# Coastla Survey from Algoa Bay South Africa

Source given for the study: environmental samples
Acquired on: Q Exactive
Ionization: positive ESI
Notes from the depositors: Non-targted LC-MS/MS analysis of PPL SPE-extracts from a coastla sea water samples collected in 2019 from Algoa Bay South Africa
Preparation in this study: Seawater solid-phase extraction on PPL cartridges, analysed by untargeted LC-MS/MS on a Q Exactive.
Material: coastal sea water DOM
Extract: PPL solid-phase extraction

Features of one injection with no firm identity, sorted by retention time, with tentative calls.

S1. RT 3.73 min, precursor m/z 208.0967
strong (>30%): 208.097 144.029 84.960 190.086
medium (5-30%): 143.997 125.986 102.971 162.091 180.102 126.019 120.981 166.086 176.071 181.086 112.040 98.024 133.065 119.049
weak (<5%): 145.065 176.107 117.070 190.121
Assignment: Best ion formula, uncertain: C11H14NO3+. Much of the strong signal is not assigned to this ion.

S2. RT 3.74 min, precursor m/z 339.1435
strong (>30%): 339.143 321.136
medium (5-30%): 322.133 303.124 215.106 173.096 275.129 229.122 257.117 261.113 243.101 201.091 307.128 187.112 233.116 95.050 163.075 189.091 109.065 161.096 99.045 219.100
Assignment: Best ion formula, uncertain: C17H23O7+. Confidence 0.85.
Peak formulas, by exact mass: 95.050: C6H7O+ | 99.045: C5H7O2+ | 109.065: C7H9O+ | 163.075: C10H11O2+ | 189.091: C12H13O2+ | 201.091: C13H13O2+ | 215.106: C14H15O2+ | 229.122: C15H17O2+ | 243.101: C15H15O3+ loss of C2H8O4 | 257.117: C16H17O3+ loss of CH6O4 | 261.113: C15H17O4+ loss of C2H6O3 | 275.129: C16H19O4+ loss of CH2O2 + H2O | 339.143: precursor

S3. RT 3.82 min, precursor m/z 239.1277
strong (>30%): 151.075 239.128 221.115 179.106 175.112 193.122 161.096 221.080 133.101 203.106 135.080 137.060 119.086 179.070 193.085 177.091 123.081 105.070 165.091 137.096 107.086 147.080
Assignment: Best ion formula, uncertain: C13H19O4+. Possibly formed in the source. Confidence 0.71.
Peak formulas, by exact mass: 105.070: C8H9+ | 107.086: C8H11+ | 119.086: C9H11+ | 137.060: C8H9O2+ | 137.096: C9H13O+ | 147.080: C10H11O+ loss of C3H8O3 | 151.075: C9H11O2+ loss of C4H8O2 | 165.091: C10H13O2+ loss of C3H6O2 | 177.091: C11H13O2+ loss of C2H6O2 | 179.070: C10H11O3+ loss of C3H8O | 179.106: C11H15O2+ loss of C2H4O2 | 193.085: C11H13O3+ loss of C2H6O | 193.122: C12H17O2+ loss of CH2O2 | 203.106: C13H15O2+ loss of 2 H2O | 239.128: precursor

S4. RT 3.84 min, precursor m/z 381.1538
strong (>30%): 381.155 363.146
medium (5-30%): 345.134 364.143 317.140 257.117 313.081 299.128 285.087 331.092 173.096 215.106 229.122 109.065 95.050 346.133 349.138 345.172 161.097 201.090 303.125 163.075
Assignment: The ion is C19H25O8+. Confidence 0.92.
Peak formulas, by exact mass: 95.050: C6H7O+ | 109.065: C7H9O+ | 163.075: C10H11O2+ | 215.106: C14H15O2+ | 229.122: C15H17O2+ | 299.128: C18H19O4+ loss of CH6O4 | 345.134: C19H21O6+ loss of 2 H2O | 381.155: precursor
Candidates for C19H24O8 [M+H]+, with the chance of each: Cedronolactone E, CC1C(O)C2=C3C(C)(CC4OC(=O)C(O)C1C34CO)C1OC(=O)CC1(C)O2: 13% | not listed: 87%

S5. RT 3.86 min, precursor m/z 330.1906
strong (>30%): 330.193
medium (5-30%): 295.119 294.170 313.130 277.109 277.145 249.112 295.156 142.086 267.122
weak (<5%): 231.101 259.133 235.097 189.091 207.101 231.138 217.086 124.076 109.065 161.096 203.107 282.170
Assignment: The ion is C16H28NO6+. Confidence 0.98.
Peak formulas, by exact mass: 109.065: C7H9O+ | 203.107: C13H15O2+ | 217.086: C13H13O3+ | 231.101: C14H15O3+ loss of C2H13NO3 | 231.138: C15H19O2+ loss of CH9NO4 | 235.097: C13H15O4+ loss of C3H13NO2 | 249.112: C14H17O4+ loss of C2H11NO2 | 259.133: C16H19O3+ loss of H9NO3 | 267.122: C14H19O5+ loss of C2H9NO | 282.170: C15H24NO4+ loss of CH4O2 | 294.170: C16H24NO4+ loss of 2 H2O | 330.193: precursor

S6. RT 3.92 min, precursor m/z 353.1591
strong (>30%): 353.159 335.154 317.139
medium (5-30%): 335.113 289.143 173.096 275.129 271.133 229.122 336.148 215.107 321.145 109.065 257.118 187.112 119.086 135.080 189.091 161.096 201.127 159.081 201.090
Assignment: Best ion formula, uncertain: C18H25O7+. Confidence 0.78.
Peak formulas, by exact mass: 109.065: C7H9O+ | 119.086: C9H11+ | 159.081: C11H11O+ | 189.091: C12H13O2+ | 201.090: C13H13O2+ | 201.127: C14H17O+ | 215.107: C14H15O2+ | 229.122: C15H17O2+ | 257.118: C16H17O3+ loss of C2H8O4 | 271.133: C17H19O3+ loss of CH6O4 | 289.143: C17H21O4+ loss of CH2O2 + H2O | 317.139: C18H21O5+ loss of 2 H2O | 353.159: precursor

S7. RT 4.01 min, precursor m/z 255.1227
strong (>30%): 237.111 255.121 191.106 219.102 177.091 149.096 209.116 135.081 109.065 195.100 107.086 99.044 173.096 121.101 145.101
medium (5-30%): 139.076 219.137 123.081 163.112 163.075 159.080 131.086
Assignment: Mass differences fit 2 H2O to 219.102, CH2O2 + H2O to 191.106, C6H10O4 to 109.065. Low-mass fragments fit 163.112 C11H15O+, 139.076 C8H11O2+, 131.086 C10H11+, 109.065 C7H9O+, 107.086 C8H11+, 99.044 C5H7O2+.

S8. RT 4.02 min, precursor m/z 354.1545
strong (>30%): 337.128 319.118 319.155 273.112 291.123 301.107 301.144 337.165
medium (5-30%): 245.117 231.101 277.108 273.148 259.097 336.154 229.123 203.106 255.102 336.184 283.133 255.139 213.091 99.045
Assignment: Mass differences fit NH3 to 337.128, H2O + NH3 to 319.118. Low-mass fragments fit 99.045 C5H7O2+.

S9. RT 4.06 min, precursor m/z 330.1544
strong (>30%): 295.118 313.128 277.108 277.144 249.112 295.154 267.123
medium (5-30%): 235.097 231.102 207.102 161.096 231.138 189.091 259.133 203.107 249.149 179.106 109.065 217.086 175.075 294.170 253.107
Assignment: C15H24NO7+; most likely C15H20O7 as [M+NH4]+. No structure assigned. This scan alone may not settle the call. Confidence 0.89.
Peak formulas, by exact mass: 109.065: C7H9O+ | 175.075: C11H11O2+ | 179.106: C11H15O2+ | 189.091: C12H13O2+ | 203.107: C13H15O2+ | 207.102: C12H15O3+ | 217.086: C13H13O3+ | 231.102: C14H15O3+ loss of CH9NO4 | 235.097: C13H15O4+ loss of C2H9NO3 | 249.112: C14H17O4+ loss of CH7NO3 | 253.107: C13H17O5+ loss of C2H7NO2 | 267.123: C14H19O5+ loss of CH5NO2 | 277.108: C15H17O5+ loss of 2 H2O + NH3 | 295.118: C15H19O6+ loss of H2O + NH3 | 313.128: C15H21O7+ loss of NH3

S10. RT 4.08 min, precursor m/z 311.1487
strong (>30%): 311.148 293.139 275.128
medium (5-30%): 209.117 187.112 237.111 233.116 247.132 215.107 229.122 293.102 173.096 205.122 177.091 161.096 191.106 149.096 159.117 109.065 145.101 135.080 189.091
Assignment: C16H23O6+; most likely C16H22O6 as [M+H]+. No structure assigned. Confidence 0.86.
Peak formulas, by exact mass: 109.065: C7H9O+ | 177.091: C11H13O2+ | 189.091: C12H13O2+ | 191.106: C12H15O2+ | 205.122: C13H17O2+ | 209.117: C12H17O3+ | 215.107: C14H15O2+ loss of C2H8O4 | 229.122: C15H17O2+ loss of CH6O4 | 247.132: C15H19O3+ loss of CH2O2 + H2O | 275.128: C16H19O4+ loss of 2 H2O | 293.139: C16H21O5+ loss of H2O | 311.148: precursor

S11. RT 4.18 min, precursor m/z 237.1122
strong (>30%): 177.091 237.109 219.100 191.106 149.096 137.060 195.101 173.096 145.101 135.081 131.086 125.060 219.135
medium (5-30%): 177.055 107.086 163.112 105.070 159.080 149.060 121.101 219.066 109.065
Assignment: Mass differences fit C2H2O to 195.101, CH2O2 to 191.106, C2H4O2 to 177.091, C2H2O3 to 163.112. Low-mass fragments fit 163.112 C11H15O+, 131.086 C10H11+, 125.060 C7H9O2+, 109.065 C7H9O+, 107.086 C8H11+, 105.070 C8H9+.

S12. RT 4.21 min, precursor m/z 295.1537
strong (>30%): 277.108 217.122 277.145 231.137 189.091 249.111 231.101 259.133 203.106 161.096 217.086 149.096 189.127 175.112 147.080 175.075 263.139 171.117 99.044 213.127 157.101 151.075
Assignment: C16H23O5+; most likely C16H22O5 as [M+H]+. No structure assigned. Confidence 0.76.
Peak formulas, by exact mass: 99.044: C5H7O2+ | 147.080: C10H11O+ | 151.075: C9H11O2+ | 171.117: C13H15+ | 175.075: C11H11O2+ | 189.091: C12H13O2+ | 189.127: C13H17O+ | 203.106: C13H15O2+ loss of C3H8O3 | 213.127: C15H17O+ loss of CH6O4 | 217.086: C13H13O3+ loss of C3H10O2 | 231.101: C14H15O3+ loss of C2H8O2 | 259.133: C16H19O3+ loss of 2 H2O

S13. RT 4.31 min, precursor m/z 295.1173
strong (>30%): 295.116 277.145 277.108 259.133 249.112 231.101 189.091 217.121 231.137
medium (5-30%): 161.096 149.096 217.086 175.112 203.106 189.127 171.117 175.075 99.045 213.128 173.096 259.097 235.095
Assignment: Mass differences fit H2O to 277.108, 2 H2O to 259.097, CH2O2 to 249.112, CH2O2 + H2O to 231.101. Low-mass fragments fit 99.045 C5H7O2+.

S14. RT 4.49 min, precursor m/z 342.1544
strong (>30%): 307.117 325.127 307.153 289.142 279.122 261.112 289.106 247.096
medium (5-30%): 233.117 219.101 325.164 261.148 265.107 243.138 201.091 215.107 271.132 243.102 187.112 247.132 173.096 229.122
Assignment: C16H24NO7+; most likely C16H20O7 as [M+NH4]+. No structure assigned. Confidence 0.95.
Peak formulas, by exact mass: 201.091: C13H13O2+ | 215.107: C14H15O2+ | 219.101: C13H15O3+ | 229.122: C15H17O2+ | 233.117: C14H17O3+ | 243.102: C15H15O3+ loss of CH9NO4 | 247.096: C14H15O4+ loss of C2H9NO3 | 261.112: C15H17O4+ loss of CH7NO3 | 265.107: C14H17O5+ loss of C2H7NO2

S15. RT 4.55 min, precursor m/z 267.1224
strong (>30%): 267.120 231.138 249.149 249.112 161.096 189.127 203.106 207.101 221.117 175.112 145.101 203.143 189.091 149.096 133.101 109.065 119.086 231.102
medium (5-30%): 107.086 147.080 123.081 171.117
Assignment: Mass differences fit H2O to 249.112, CH2O2 to 221.117, C2H4O2 to 207.101, CH2O2 + H2O to 203.106. Low-mass fragments fit 119.086 C9H11+, 109.065 C7H9O+, 107.086 C8H11+.

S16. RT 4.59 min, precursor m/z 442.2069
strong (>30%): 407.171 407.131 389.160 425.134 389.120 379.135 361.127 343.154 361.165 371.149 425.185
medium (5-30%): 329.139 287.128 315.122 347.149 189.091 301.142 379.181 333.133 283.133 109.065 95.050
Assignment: Mass differences fit H2O + NH3 to 407.171. Low-mass fragments fit 109.065 C7H9O+, 95.050 C6H7O+.

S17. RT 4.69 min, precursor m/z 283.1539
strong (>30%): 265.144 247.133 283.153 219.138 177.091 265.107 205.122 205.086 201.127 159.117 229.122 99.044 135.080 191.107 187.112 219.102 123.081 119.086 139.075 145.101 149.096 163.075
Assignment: C15H23O5+; most likely C15H22O5 as [M+H]+. No structure assigned. Confidence 0.83.
Peak formulas, by exact mass: 99.044: C5H7O2+ | 119.086: C9H11+ | 139.075: C8H11O2+ | 163.075: C10H11O2+ | 177.091: C11H13O2+ | 191.107: C12H15O2+ loss of C3H8O3 | 201.127: C14H17O+ loss of CH6O4 | 205.086: C12H13O3+ loss of C3H10O2 | 205.122: C13H17O2+ loss of C2H6O3 | 219.102: C13H15O3+ loss of C2H8O2 | 219.138: C14H19O2+ loss of CH2O2 + H2O | 229.122: C15H17O2+ loss of 3 H2O | 247.133: C15H19O3+ loss of 2 H2O | 265.144: C15H21O4+ loss of H2O | 283.153: precursor
Candidates for C15H22O5 [M+H]+, with the chance of each: CCC1C(=O)OC2OC3(C)CCC4CCCC1C42OO3: 19% | artemisinin, CC1CCC2C(C)C(=O)OC3OC4(C)CCC1C32OO4: 15% | CC1CCC2C(C)C(=O)OC23C2OOC(C)(CCC13)O2: 7% | not listed: 59%

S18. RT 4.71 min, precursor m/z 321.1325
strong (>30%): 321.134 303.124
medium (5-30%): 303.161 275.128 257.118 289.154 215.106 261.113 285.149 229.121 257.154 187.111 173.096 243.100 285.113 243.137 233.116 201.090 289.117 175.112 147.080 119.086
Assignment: C17H21O6+; most likely C17H20O6 as [M+H]+. No structure assigned. Confidence 0.86.
Peak formulas, by exact mass: 119.086: C9H11+ | 147.080: C10H11O+ | 201.090: C13H13O2+ | 257.118: C16H17O3+ loss of CH2O2 + H2O | 261.113: C15H17O4+ loss of C2H4O2 | 275.128: C16H19O4+ loss of CH2O2 | 285.113: C17H17O4+ loss of 2 H2O | 303.124: C17H19O5+ loss of H2O | 321.134: precursor

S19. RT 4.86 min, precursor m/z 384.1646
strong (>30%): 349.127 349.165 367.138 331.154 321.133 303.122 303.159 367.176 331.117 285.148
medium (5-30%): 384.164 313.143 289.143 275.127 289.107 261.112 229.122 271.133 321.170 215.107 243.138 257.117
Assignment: C18H26NO8+; most likely C18H22O8 as [M+NH4]+. No structure assigned. Confidence 0.96.
Peak formulas, by exact mass: 215.107: C14H15O2+ | 229.122: C15H17O2+ | 243.138: C16H19O2+ | 257.117: C16H17O3+ | 261.112: C15H17O4+ | 271.133: C17H19O3+ | 275.127: C16H19O4+ | 289.107: C16H17O5+ loss of C2H9NO3 | 289.143: C17H21O4+ loss of CH5NO4 | 303.122: C17H19O5+ loss of CH7NO3 | 321.133: C17H21O6+ loss of CH5NO2 | 384.164: precursor

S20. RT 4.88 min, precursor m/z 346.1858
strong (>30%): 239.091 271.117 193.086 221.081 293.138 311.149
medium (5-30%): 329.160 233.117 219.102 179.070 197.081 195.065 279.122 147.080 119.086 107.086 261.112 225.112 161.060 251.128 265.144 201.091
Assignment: C16H28NO7+; most likely C16H24O7 as [M+NH4]+. No structure assigned. Confidence 0.94.
Peak formulas, by exact mass: 107.086: C8H11+ | 119.086: C9H11+ | 147.080: C10H11O+ | 161.060: C10H9O2+ | 179.070: C10H11O3+ | 197.081: C10H13O4+ | 201.091: C13H13O2+ | 219.102: C13H15O3+ | 225.112: C12H17O4+ | 233.117: C14H17O3+ | 251.128: C14H19O4+ loss of C2H9NO3 | 261.112: C15H17O4+ loss of CH11NO3 | 265.144: C15H21O4+ loss of CH7NO3 | 271.117: C13H19O6+ loss of C3H9NO | 279.122: C15H19O5+ loss of CH9NO2 | 293.138: C16H21O5+ loss of 2 H2O + NH3 | 311.149: C16H23O6+ loss of H2O + NH3 | 329.160: C16H25O7+ loss of NH3

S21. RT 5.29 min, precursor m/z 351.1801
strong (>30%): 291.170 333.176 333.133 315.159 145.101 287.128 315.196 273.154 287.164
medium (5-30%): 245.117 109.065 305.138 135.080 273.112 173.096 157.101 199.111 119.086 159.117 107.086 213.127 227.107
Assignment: C19H27O6+; most likely C19H26O6 as [M+H]+. No structure assigned. This scan alone may not settle the call. Confidence 0.84.
Peak formulas, by exact mass: 107.086: C8H11+ | 109.065: C7H9O+ | 119.086: C9H11+ | 213.127: C15H17O+ | 245.117: C15H17O3+ | 273.112: C16H17O4+ loss of C3H10O2 | 287.128: C17H19O4+ loss of C2H8O2 | 287.164: C18H23O3+ loss of CH2O2 + H2O | 305.138: C17H21O5+ loss of C2H6O | 315.159: C19H23O4+ loss of 2 H2O

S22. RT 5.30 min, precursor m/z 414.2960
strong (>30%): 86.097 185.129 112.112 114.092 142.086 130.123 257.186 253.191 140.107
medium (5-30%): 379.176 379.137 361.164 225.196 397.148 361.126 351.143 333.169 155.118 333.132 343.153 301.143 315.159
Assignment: Low-mass fragments fit 155.118 C8H15N2O+, 142.086 C7H12NO2+, 140.107 C8H14NO+, 130.123 C7H16NO+, 114.092 C6H12NO+, 112.112 C7H14N+, 86.097 C5H12N+. Possible markers: 86.097 (leucine or isoleucine immonium). Tentative formulas, best first: C21H40N3O5+, score 0.49.
